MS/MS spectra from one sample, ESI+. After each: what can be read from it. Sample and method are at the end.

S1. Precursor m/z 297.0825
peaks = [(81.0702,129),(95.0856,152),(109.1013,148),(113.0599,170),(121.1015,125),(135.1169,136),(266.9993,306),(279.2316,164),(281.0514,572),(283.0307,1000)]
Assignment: Reads as metal adduct ion. Retention 627 s.

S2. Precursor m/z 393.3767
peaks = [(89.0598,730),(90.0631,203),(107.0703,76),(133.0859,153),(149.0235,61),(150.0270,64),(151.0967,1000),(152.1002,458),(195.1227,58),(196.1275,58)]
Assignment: Tentatively 2-[2-(2-hexadecoxyethoxy)ethoxy]ethanol, CCCCCCCCCCCCCCCCOCCOCCOCCO or a related isomer (C22H46O4, [M+NH4]+). The selected precursor is its M+1 isotope peak. Retention 669 s.

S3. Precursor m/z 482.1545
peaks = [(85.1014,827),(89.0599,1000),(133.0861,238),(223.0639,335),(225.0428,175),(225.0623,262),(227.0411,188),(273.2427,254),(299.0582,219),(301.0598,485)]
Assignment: By mass alone: 133.0861 C6H13O3+, 89.0599 C4H9O2+, 85.1014 C6H13+. Retention 650 s.

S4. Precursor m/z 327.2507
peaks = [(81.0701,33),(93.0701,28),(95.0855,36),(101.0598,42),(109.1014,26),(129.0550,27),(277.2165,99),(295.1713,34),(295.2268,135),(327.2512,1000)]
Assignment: By mass alone: 109.1014 C8H13+, 101.0598 C5H9O2+, 95.0855 C7H11+, 93.0701 C7H9+, 81.0701 C6H9+. Retention 632 s.

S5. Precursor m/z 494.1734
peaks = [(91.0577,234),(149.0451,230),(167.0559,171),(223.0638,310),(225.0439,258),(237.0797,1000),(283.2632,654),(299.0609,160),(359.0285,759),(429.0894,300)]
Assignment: Reads as siloxane background ion. Retention 676 s.

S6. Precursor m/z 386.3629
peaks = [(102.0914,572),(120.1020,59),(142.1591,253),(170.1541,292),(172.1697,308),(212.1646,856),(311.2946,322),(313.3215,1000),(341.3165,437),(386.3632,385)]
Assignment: Ion formula C23H48NO3+; adduct and structure open. Retention 622 s.
Candidates for C23H47NO3 [M+H]+, with the chance of each: 11% 2-[2-hydroxyethyl(methyl)amino]ethyl octadecanoate, CCCCCCCCCCCCCCCCCC(=O)OCCN(C)CCO | 89% not listed
Fragment ions: 386.3632 precursor | 311.2946 C20H39O2+ | 212.1646 C12H22NO2+ | 172.1697 C10H22NO+ | 170.1541 C10H20NO+ | 142.1591 C9H20N+ | 120.1020 C5H14NO2+ | 102.0914 C5H12NO+

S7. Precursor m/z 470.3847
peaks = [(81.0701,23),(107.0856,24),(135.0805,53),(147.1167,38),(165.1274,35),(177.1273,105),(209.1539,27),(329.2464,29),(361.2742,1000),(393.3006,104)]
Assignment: Ion formula probably C27H52NO5+. Much of the strong signal is not assigned to this ion. Retention 678 s.

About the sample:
Source given for the study: Ocean Environmental Samples
Acquired on: Q Exactive
Sample: method: Q Exactive
Study: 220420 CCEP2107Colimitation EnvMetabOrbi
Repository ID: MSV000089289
